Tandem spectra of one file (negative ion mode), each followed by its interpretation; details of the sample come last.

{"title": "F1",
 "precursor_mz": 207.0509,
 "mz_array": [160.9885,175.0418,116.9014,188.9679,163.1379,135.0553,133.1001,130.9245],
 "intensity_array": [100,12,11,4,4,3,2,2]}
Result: Tentative composition C7H11O7-. Much of the strong signal is not assigned to this ion. RT 1100 s. Collision energy 35.

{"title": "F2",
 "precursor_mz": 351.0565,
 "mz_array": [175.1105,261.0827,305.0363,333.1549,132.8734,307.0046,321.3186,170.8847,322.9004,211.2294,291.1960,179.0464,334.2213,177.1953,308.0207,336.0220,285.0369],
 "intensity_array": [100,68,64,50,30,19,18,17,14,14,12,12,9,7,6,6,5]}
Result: Tentative composition C12H15O12-. This ion alone may not settle the call. Much of the strong signal is not assigned to this ion. RT 1101 s. Collision energy 35.

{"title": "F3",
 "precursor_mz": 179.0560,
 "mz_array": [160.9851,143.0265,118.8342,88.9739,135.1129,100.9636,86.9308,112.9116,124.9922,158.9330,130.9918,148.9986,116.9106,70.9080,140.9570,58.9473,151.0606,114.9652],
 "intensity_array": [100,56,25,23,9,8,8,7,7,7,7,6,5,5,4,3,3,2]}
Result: Tentative composition C6H11O6-. Much of the strong signal is not assigned to this ion. RT 1102 s. Collision energy 35.

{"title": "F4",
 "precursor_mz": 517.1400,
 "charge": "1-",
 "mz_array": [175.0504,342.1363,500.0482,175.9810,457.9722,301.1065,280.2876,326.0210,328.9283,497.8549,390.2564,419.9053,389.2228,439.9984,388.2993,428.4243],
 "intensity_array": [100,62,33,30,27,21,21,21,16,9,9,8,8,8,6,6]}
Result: Tentative composition C18H29O17-. A better scan would help confirm this. Much of the strong signal is not assigned to this ion. RT 1103 s. Collision energy 35.

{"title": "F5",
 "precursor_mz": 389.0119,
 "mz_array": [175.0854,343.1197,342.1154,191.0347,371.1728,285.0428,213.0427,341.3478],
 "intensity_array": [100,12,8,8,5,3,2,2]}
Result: Tentative formulas, best first: C13H13N2O8S2-, score 0.55. The first would be C13H14N2O8S2 as [M-H]-. RT 1106 s. Collision energy 35.

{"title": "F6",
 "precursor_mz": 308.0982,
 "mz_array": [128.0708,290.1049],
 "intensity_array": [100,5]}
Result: Tentative composition C11H18NO9-. Estimated probability 0.59. RT 1106 s. Collision energy 35.
Peak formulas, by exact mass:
- 128.0708 C6H10NO2-

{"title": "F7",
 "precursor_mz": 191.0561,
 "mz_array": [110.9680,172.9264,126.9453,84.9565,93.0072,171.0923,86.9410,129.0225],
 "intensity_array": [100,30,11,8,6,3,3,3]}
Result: Tentative composition C7H11O6-. Much of the strong signal is not assigned to this ion. The spectrum may be mixed. RT 1108 s. Collision energy 35.

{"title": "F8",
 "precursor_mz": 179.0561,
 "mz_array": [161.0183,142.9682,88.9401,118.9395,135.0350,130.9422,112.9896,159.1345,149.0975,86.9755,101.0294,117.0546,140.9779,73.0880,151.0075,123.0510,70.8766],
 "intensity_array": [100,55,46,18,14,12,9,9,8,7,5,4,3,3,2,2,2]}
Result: Tentative composition C6H11O6-. Much of the strong signal is not assigned to this ion. RT 1108 s. Collision energy 35.

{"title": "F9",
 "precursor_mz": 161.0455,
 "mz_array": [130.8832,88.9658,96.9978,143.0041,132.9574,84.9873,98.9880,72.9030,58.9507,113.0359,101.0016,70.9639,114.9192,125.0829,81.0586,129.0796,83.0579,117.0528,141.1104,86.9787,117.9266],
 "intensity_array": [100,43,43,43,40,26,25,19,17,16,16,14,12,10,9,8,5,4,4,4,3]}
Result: Tentative composition C6H9O5-. Much of the strong signal is not assigned to this ion. RT 1109 s. Collision energy 35.

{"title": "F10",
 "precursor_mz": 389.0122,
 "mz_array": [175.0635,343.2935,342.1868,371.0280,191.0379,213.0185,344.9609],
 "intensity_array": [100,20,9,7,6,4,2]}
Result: Tentative formulas, best first: C13H13N2O8S2-, score 0.14. RT 1111 s. Collision energy 35.

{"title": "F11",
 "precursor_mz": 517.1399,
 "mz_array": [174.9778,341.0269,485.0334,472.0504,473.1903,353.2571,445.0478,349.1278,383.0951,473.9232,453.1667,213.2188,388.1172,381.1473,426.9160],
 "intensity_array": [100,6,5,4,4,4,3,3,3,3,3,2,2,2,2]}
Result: Tentative composition C18H29O17-. A better scan would help confirm this. Much of the strong signal is not assigned to this ion. RT 1113 s. Collision energy 35.

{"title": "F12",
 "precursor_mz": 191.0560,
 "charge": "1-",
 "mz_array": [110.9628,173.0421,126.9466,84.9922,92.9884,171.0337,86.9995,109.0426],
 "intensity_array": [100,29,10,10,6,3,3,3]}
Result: Tentative composition C7H11O6-. A better scan would help confirm this. Much of the strong signal is not assigned to this ion. The spectrum may be mixed. RT 1114 s. Collision energy 35.

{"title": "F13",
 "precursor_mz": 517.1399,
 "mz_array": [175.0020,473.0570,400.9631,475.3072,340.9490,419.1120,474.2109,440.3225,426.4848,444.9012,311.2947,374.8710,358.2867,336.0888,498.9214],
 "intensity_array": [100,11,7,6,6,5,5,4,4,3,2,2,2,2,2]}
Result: Tentative composition C18H29O17-. A better scan would help confirm this. RT 1116 s. Collision energy 35.

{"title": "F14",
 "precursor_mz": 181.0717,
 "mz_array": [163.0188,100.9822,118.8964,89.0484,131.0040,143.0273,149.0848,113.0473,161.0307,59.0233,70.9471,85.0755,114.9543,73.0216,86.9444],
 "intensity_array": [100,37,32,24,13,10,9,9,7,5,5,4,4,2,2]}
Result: Tentative composition C6H13O6-. Much of the strong signal is not assigned to this ion. RT 1116 s. Collision energy 35.

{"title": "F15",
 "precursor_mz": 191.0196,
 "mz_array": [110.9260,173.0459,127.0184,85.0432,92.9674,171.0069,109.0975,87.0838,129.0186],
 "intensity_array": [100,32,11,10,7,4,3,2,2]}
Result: Tentative composition C6H7O7-. A better scan would help confirm this. Much of the strong signal is not assigned to this ion. The spectrum may be mixed. RT 1116 s. Collision energy 35.

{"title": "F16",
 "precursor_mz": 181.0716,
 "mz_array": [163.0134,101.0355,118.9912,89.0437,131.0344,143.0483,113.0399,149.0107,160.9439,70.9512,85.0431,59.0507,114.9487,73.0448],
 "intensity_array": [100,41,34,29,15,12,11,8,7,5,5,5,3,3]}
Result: Tentative composition C6H13O6-. Much of the strong signal is not assigned to this ion. RT 1119 s. Collision energy 35.

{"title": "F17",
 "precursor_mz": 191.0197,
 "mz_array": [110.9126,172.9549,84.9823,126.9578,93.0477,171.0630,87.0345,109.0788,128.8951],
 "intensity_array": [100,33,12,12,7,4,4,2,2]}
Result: Tentative composition C6H7O7-. A better scan would help confirm this. Much of the strong signal is not assigned to this ion. The spectrum may be mixed. RT 1119 s. Collision energy 35.

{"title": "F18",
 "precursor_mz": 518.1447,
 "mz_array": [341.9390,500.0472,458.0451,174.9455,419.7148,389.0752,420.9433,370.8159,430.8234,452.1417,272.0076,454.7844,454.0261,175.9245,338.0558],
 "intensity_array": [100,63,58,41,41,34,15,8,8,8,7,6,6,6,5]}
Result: Tentative composition C18H29O17-. The selected precursor is its M+1 isotope peak. The spectrum may be mixed. RT 1120 s. Collision energy 35.

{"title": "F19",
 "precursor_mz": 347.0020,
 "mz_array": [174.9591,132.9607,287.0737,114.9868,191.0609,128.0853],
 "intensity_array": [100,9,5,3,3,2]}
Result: Reads as inorganic or metal-containing ion. A better scan would help confirm this. Estimated probability 0.78. RT 1121 s. Collision energy 35.

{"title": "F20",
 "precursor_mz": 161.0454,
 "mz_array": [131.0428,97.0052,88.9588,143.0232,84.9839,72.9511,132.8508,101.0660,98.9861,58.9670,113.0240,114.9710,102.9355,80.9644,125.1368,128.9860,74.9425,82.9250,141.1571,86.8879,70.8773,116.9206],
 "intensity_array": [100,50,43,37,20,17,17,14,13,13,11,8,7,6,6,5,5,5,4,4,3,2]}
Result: Tentative composition C6H9O5-. This ion alone may not settle the call. Much of the strong signal is not assigned to this ion. RT 1122 s. Collision energy 35.

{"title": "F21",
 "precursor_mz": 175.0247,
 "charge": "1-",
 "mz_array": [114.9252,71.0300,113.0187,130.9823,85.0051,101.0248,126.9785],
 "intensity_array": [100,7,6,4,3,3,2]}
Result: Tentative composition C6H7O6-. Much of the strong signal is not assigned to this ion. RT 1126 s. Collision energy 35.

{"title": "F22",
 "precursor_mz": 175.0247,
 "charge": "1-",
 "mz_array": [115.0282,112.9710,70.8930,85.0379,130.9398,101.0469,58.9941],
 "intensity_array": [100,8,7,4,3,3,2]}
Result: Tentative composition C6H7O6-. A better scan would help confirm this. Much of the strong signal is not assigned to this ion. RT 1130 s. Collision energy 35.

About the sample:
Listed for the study as a whole: Petroselinum crispum, blank sample
MS platform: LTQ-FT (Thermo Fisher Scientific)
Run details: treatment: greenhouse grown; organism: Petroselinum crispum; cultivar: Paramount; tissue: shoot
Study: LC-MS analysis of parsley
Accession: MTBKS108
